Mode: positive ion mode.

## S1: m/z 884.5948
Strong [>10%]:
87.045 [C4H7O2+]	89.060 [C4H9O2+]	121.065 [C8H9O+]	133.086 [C6H13O3+]	147.081 [C10H11O+]	177.113 [C8H17O4+]	233.190	277.216	867.568	884.596 [C44H86NO16+ (precursor)]
Weak [<10%]:
73.066	91.055	119.050	119.086	131.071 [C6H11O3+]	135.081	149.096 [C10H13O+]	165.091 [C10H13O2+]	175.097 [C8H15O4+]	221.139 [C10H21O5+]	259.206	321.244 [C20H33O3+]
-> [M+NH4]+ of C44H82O16; best candidate, uncertain: CC(C)(C)CC(C)(C)c1ccc(OCCOCCOCCOCCOCCOCCOCCOCCOCCOCCOCCOCCOCCOCCOCCO)cc1. Retention time: 68 s.
Chance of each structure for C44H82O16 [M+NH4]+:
  CC(C)(C)CC(C)(C)c1ccc(OCCOCCOCCOCCOCCOCCOCCOCCOCCOCCOCCOCCOCCOCCOCCO)cc1 0.56
  not listed 0.44

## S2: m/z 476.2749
Strong [>10%]:
86.097 [C5H12N+]	104.108 [C5H14NO+]	146.982 [C2H5NaO4P+]	271.227	417.202	476.276 [C21H44NNaO7P+ (precursor)]
Weak [<10%]:
59.061	418.206
-> A weak lead: LPC 13:0, C21H44NO7P, [M+Na]+. Retention time: 68 s.

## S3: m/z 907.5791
Strong [>10%]:
86.097 [C5H12N+]	104.108 [C5H14NO+]	184.074 [C5H15NO4P+]	454.294
Weak [<10%]:
125.000 [C2H6O4P+]	436.284 [C21H43NO6P+]	455.301
-> Ion formula probably C42H89N2O14P2+. Retention time: 69 s.

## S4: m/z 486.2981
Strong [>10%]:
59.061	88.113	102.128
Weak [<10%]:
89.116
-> Formula candidates: C25H45NO6P+ (score 0.50, explains 68%). The first would be C25H44NO6P as [M+H]+. If C25H45NO6P+: main product ions: 102.128 C6H16N+, 88.113 C5H14N+. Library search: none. Retention time: 69 s.

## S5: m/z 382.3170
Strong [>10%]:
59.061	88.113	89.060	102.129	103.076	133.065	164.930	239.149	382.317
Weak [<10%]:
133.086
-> Small ions: 103.076 C5H11O2+, 102.129 C6H16N+, 89.060 C4H9O2+, 88.113 C5H14N+. No formula scored well. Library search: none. Retention time: 70 s.

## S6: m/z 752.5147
Strong [>10%]:
57.071 [C4H9+ (piece *C(C)(C)C)]	87.045 [C4H7O2+]	89.060 [C4H9O2+ (piece *CCOCCO)]	121.065 [C8H9O+]	133.086 [C6H13O3+ (piece *CCOCCOCCO)]	147.081 [C10H11O+]	177.112 [C8H17O4+ (piece *CCOCCOCCOCCO)]	233.190 [C16H25O+ (piece *CCOc1ccc(C(C)(C)CC(C)(C)C)cc1)]	277.217 [C18H29O2+ (piece *CCOCCOc1ccc(C(C)(C)CC(C)(C)C)cc1)]	735.490	752.516 [C38H74NO13+ (precursor)]
Weak [<10%]:
73.066	91.055	93.071	119.049	119.086	131.071 [C6H11O3+]	135.081	149.096 [C10H13O+]	165.091 [C10H13O2+]	175.097 [C8H15O4+]	221.139 [C10H21O5+ (piece *CCOCCOCCOCCOCCO)]	321.243 [C20H33O3+ (piece *CCOCCOCCOc1ccc(C(C)(C)CC(C)(C)C)cc1)]	736.494
-> Likely CC(C)(C)CC(C)(C)c1ccc(OCCOCCOCCOCCOCCOCCOCCOCCOCCOCCOCCOCCO)cc1 (C38H70O13, [M+NH4]+). Likely class: Benzene and substituted derivatives. Retention time: 70 s.
Chance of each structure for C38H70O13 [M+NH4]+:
  CC(C)(C)CC(C)(C)c1ccc(OCCOCCOCCOCCOCCOCCOCCOCCOCCOCCOCCOCCO)cc1 0.74
  CCCCCCCCc1ccc(OCCOCCOCCOCCOCCOCCOCCOCCOCCOCCOCCOCCO)cc1 0.04
  not listed 0.22

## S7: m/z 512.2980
Strong [>10%]:
86.097 [C5H12N+]	125.000 [C2H6O4P+]	184.074 [C5H15NO4P+]	512.299 [C23H47NO9P+ (precursor)]
Weak [<10%]:
60.082 [C3H10N+]	104.108 [C5H14NO+]	139.016 [C3H8O4P+]	198.090 [C6H17NO4P+]
-> A weak lead: PC 15:0;O, C23H46NO9P, [M+H]+. Retention time: 70 s.

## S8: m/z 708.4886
Strong [>10%]:
57.071 [C4H9+]	87.045 [C4H7O2+]	89.060 [C4H9O2+]	121.065 [C8H9O+]	133.086 [C6H13O3+]	147.081 [C10H11O+]	177.113 [C8H17O4+]	233.190 [C16H25O+]	277.216	691.464	708.490 [C36H70NO12+ (precursor)]
Weak [<10%]:
91.055	93.071 [C7H9+]	119.050	119.086	131.071 [C6H11O3+]	135.081	149.096 [C10H13O+]	165.091 [C10H13O2+]	175.097 [C8H15O4+]	221.139	321.243	579.339	692.467
-> [M+NH4]+ of C36H66O12; best candidate, uncertain: Octoxynol-11, CC(C)(C)CC(C)(C)c1ccc(OCCOCCOCCOCCOCCOCCOCCOCCOCCOCCOCCO)cc1. Retention time: 70 s.
Chance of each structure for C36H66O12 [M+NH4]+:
  Octoxynol-11, CC(C)(C)CC(C)(C)c1ccc(OCCOCCOCCOCCOCCOCCOCCOCCOCCOCCOCCO)cc1 0.57
  CCCCCCCCc1ccc(OCCOCCOCCOCCOCCOCCOCCOCCOCCOCCOCCO)cc1 0.08
  not listed 0.35

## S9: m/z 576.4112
Strong [>10%]:
57.071 [C4H9+]	87.045 [C4H7O2+]	89.060 [C4H9O2+]	121.065 [C8H9O+]	133.086 [C6H13O3+]	147.081 [C10H11O+]	165.091 [C10H13O2+]	177.113 [C8H17O4+]	233.190 [C16H25O+]	277.217	447.259	559.385	576.412 [C30H58NO9+ (precursor)]
Weak [<10%]:
93.070 [C7H9+]	119.050	131.071	135.081	149.096 [C10H13O+]	209.117 [C12H17O3+]	221.139 [C10H21O5+]	321.243	560.389
-> [M+NH4]+ of C30H54O9; best candidate, uncertain: Anapoe-X-114, CC(C)(C)CC(C)(C)c1ccc(OCCOCCOCCOCCOCCOCCOCCOCCO)cc1. Retention time: 73 s.
Chance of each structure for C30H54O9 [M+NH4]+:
  Anapoe-X-114, CC(C)(C)CC(C)(C)c1ccc(OCCOCCOCCOCCOCCOCCOCCOCCO)cc1 0.54
  CCCCCCCCc1ccc(OCCOCCOCCOCCOCCOCCOCCOCCO)cc1 0.11
  not listed 0.35

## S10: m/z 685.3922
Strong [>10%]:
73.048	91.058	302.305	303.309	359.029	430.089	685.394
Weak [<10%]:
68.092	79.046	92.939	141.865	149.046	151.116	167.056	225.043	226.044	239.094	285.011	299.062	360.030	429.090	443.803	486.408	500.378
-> Likely siloxane background ion. This scan alone may not settle the call. Retention time: 74 s.

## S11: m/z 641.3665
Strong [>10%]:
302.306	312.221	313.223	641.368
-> Ion formula C32H58KO10+; adduct and structure open. This ion alone may not settle the call. Retention time: 74 s.

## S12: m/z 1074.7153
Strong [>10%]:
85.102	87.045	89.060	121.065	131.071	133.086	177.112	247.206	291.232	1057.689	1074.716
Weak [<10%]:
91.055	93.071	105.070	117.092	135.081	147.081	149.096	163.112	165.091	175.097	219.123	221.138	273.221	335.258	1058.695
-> Small ions: 135.081 C9H11O+, 133.086 C6H13O3+, 131.071 C6H11O3+, 121.065 C8H9O+, 117.092 C6H13O2+, 91.055 C7H7+, 89.060 C4H9O2+, 87.045 C4H7O2+, 85.102 C6H13+. No formula scored well. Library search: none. Retention time: 74 s.

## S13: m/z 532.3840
Strong [>10%]:
57.071 [C4H9+ (piece *C(C)(C)C)]	87.045 [C4H7O2+]	89.060	121.065 [C8H9O+]	133.086	147.081 [C10H11O+]	165.091 [C10H13O2+]	177.113	233.190 [C16H25O+ (piece *CCOc1ccc(C(C)(C)CC(C)(C)C)cc1)]	277.217	403.233	515.359	516.362	532.385 [C28H54NO8+ (precursor)]
Weak [<10%]:
93.071 [C7H9+]	119.050	119.086	135.081	149.096 [C10H13O+]	163.112	209.117 [C12H17O3+]	221.139	315.181	321.243	404.237
-> Likely CC(C)(C)CC(C)(C)c1ccc(OCCOCCOCCOCCOCCOCCOCCO)cc1 (C28H50O8, [M+NH4]+). Likely class: Benzene and substituted derivatives. Retention time: 75 s.
Chance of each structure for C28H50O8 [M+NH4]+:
  CC(C)(C)CC(C)(C)c1ccc(OCCOCCOCCOCCOCCOCCOCCO)cc1 0.75
  not listed 0.25

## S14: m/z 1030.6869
Strong [>10%]:
85.102 [C6H13+ (piece *CCCCCC)]	87.045 [C4H7O2+]	89.060 [C4H9O2+ (piece *CCOCCO)]	121.065 [C8H9O+]	131.071 [C6H11O3+]	133.086 [C6H13O3+ (piece *CCOCCOCCO)]	147.081 [C10H11O+]	177.113 [C8H17O4+ (piece *CCOCCOCCOCCO)]	247.206 [C17H27O+ (piece *CCOc1ccc(CCCCCCCCC)cc1)]	291.232	1013.665 [C51H97O19+]	1030.690 [C51H100NO19+ (precursor)]
Weak [<10%]:
73.029 [C3H5O2+]	73.066 [C4H9O+]	91.055 [C7H7+ benzyl/tropylium]	93.071	105.071	117.092 [C6H13O2+]	119.086	135.081 [C9H11O+]	149.096 [C10H13O+]	163.112 [C11H15O+]	165.091	175.097 [C8H15O4+]	219.123	221.139 [C10H21O5+ (piece *CCOCCOCCOCCOCCO)]	273.220	309.192	335.257	1014.666
-> Likely CCCCCCCCCc1ccc(OCCOCCOCCOCCOCCOCCOCCOCCOCCOCCOCCOCCOCCOCCOCCOCCOCCOCCO)cc1 (C51H96O19, [M+NH4]+). Retention time: 75 s.
Chance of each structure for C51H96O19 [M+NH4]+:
  CCCCCCCCCc1ccc(OCCOCCOCCOCCOCCOCCOCCOCCOCCOCCOCCOCCOCCOCCOCCOCCOCCOCCO)cc1 0.74
  not listed 0.26

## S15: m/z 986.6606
Strong [>10%]:
71.086 [C5H11+]	85.102 [C6H13+]	87.045 [C4H7O2+]	89.060 [C4H9O2+]	121.065 [C8H9O+]	131.071 [C6H11O3+]	133.086 [C6H13O3+]	147.081 [C10H11O+]	177.112 [C8H17O4+]	247.206	291.232	969.638 [C49H93O18+]	986.663 [C49H96NO18+ (precursor)]
Weak [<10%]:
73.066 [C4H9O+]	91.055 [C7H7+]	117.092	119.086	135.081 [C9H11O+]	149.096 [C10H13O+]	163.112 [C11H15O+]	165.092	175.097 [C8H15O4+]	219.123	221.138	335.258	970.642
-> Tentatively CCCCCCCCCc1ccc(OCCOCCOCCOCCOCCOCCOCCOCCOCCOCCOCCOCCOCCOCCOCCOCCOCCO)cc1 or a related isomer (C49H92O18, [M+NH4]+). Likely class: Phenol ethers. Retention time: 75 s.
Chance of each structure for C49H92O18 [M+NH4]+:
  CCCCCCCCCc1ccc(OCCOCCOCCOCCOCCOCCOCCOCCOCCOCCOCCOCCOCCOCCOCCOCCOCCO)cc1 0.37
  CCCCCCC(C)(C)c1ccc(OCCOCCOCCOCCOCCOCCOCCOCCOCCOCCOCCOCCOCCOCCOCCOCCOCCO)cc1 0.08
  CCCCCC(C)(CC)c1ccc(OCCOCCOCCOCCOCCOCCOCCOCCOCCOCCOCCOCCOCCOCCOCCOCCOCCO)cc1 0.07
  not listed 0.48

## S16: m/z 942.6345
Strong [>10%]:
71.086 [C5H11+]	85.102 [C6H13+]	87.045 [C4H7O2+]	89.060 [C4H9O2+]	121.065 [C8H9O+]	131.071 [C6H11O3+]	133.086 [C6H13O3+]	147.081 [C10H11O+]	177.113 [C8H17O4+]	247.206 [C17H27O+]	291.232	925.610	942.636 [C47H92NO17+ (precursor)]
Weak [<10%]:
73.066	91.055 [C7H7+]	93.070	117.091 [C6H13O2+]	119.086	135.081 [C9H11O+]	149.096 [C10H13O+]	163.112 [C11H15O+]	165.091	175.097 [C8H15O4+]	219.123	221.139 [C10H21O5+]	335.258	926.615
-> Tentatively CCCCCCCCCc1ccc(OCCOCCOCCOCCOCCOCCOCCOCCOCCOCCOCCOCCOCCOCCOCCOCCO)cc1 or a related isomer (C47H88O17, [M+NH4]+). Retention time: 75 s.
Chance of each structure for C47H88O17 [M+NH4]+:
  CCCCCCCCCc1ccc(OCCOCCOCCOCCOCCOCCOCCOCCOCCOCCOCCOCCOCCOCCOCCOCCO)cc1 0.37
  CCCCCCC(C)(C)c1ccc(OCCOCCOCCOCCOCCOCCOCCOCCOCCOCCOCCOCCOCCOCCOCCOCCO)cc1 0.07
  CCCCCC(C)(CC)c1ccc(OCCOCCOCCOCCOCCOCCOCCOCCOCCOCCOCCOCCOCCOCCOCCOCCO)cc1 0.06
  CCCC(C)(CC(C)C)c1ccc(OCCOCCOCCOCCOCCOCCOCCOCCOCCOCCOCCOCCOCCOCCOCCOCCO)cc1 0.06
  not listed 0.44

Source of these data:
Sample origin: Homo sapiens
Material: plasma
Method: positive mode (ESI+)
Extract: chloroform/methanol (2:1)
Data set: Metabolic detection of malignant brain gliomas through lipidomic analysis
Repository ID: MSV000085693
